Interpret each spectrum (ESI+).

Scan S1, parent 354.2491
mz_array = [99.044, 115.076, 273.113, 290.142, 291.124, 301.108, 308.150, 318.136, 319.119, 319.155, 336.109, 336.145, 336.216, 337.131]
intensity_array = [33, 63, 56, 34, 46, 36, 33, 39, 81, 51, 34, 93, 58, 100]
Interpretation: Ion formula probably C16H36NO7+. This spectrum alone may not be enough to confirm it. Some main peaks are unassigned, so the spectrum may be mixed. Observed at 4.1 min.

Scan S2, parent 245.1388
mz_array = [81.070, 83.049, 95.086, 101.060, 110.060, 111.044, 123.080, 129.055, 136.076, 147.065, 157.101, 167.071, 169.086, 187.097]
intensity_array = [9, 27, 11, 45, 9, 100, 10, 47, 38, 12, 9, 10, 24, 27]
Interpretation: Tentative formulas, best first: C12H21O5+ (score 0.67, explains 79%). If right, neutral C12H20O5, [M+H]+. If C12H21O5+: main product ions: 187.097 C9H15O4+, 169.086 C9H13O3+, 167.071 C9H11O3+, 147.065 C6H11O4+, 129.055 C6H9O3+, 123.080 C8H11O+, 111.044 C6H7O2+, 101.060 C5H9O2+, 95.086 C7H11+, 83.049 C5H7O+, 81.070 C6H9+. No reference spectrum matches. Observed at 4.6 min.

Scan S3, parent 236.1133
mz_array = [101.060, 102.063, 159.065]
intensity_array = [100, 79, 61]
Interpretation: Likely formula C9H14O6 ([M+NH4]+, ion C9H18NO6+). This scan alone may not settle the call. Observed at 5.1 min.
Chance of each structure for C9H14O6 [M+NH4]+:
triacetin, CC(=O)OCC(COC(C)=O)OC(C)=O 0.22
1,1-diacetyloxypropan-2-yl acetate, CC(=O)OC(C)C(OC(C)=O)OC(C)=O 0.08
6-(acetyloxymethoxy)-6-oxohexanoic acid, CC(=O)OCOC(=O)CCCCC(=O)O 0.08
3,3-diacetyloxypropyl acetate, CC(=O)OCCC(OC(C)=O)OC(C)=O 0.05
none of these 0.57
Peak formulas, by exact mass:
159.065 C7H11O4+ (C2H7NO2 lost)
101.060 C5H9O2+

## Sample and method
Source given for the study: environmental samples
MS platform: Q Exactive
Preparation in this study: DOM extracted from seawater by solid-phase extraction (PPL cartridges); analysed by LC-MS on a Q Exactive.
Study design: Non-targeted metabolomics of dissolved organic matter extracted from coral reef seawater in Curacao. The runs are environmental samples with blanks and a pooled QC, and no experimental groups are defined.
Material: coral reef seawater dissolved organic matter
Setting: coral reef
Extract: solid-phase extraction (PPL)
Method: Q Exactive LC-MS
Project: DOM - Curacao Coral Reef
Tags: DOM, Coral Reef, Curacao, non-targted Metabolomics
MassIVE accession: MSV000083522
